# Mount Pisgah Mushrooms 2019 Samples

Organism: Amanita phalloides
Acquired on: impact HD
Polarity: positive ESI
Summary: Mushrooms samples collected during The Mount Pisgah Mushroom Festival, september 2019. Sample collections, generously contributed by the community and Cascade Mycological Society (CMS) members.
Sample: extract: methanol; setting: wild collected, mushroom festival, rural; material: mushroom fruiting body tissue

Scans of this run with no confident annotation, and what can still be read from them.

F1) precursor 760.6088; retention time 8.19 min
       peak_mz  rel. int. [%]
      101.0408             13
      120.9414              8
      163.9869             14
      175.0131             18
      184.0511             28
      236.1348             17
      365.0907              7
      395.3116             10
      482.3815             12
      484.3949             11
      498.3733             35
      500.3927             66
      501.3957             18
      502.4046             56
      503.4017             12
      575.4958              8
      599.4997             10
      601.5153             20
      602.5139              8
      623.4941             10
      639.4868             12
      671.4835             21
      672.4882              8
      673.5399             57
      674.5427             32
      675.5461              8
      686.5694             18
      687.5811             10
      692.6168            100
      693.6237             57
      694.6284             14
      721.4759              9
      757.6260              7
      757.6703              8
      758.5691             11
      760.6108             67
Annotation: Best ion formula, uncertain: C46H82NO7+. This scan alone may not settle the call.

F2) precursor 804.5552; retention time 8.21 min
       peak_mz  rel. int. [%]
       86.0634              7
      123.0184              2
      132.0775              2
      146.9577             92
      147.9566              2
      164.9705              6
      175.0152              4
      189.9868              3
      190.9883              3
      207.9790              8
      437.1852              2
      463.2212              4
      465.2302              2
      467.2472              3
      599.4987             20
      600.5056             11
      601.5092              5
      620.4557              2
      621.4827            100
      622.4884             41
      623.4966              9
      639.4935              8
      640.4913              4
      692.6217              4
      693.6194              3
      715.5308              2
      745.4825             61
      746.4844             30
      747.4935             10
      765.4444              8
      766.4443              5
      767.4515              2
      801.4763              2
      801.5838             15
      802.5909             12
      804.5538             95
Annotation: Tentatively the lipid PC 36:4 (C44H80NO8P, [M+Na]+). This scan alone may not settle the call. Confidence 0.62.
Peaks: 804.5538 precursor | 747.4935 C41H73NaO8P+ loss of C3H7N | 599.4987 C37H68NaO4+ | 164.9705 C5H3NaO3P+

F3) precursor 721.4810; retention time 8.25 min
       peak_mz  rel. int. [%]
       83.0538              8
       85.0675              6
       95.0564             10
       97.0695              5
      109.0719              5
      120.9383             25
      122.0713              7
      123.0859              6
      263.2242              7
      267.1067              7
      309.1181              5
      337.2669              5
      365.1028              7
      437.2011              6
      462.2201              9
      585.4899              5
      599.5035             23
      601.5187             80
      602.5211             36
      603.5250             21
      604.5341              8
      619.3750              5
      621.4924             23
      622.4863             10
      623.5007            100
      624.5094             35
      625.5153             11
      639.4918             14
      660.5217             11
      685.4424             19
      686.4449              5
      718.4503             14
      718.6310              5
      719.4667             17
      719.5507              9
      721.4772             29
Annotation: Best ion formula, uncertain: C39H71NaO8P+. Confidence 0.55.
Peaks: 721.4772 precursor | 624.5094 C39H69NaO4+• | 623.5007 C39H68NaO4+ loss of H3PO4 | 619.3750 C33H57NaO7P+ | 601.5187 C37H70NaO4+ | 599.5035 C37H68NaO4+ | 585.4899 C38H65O4+
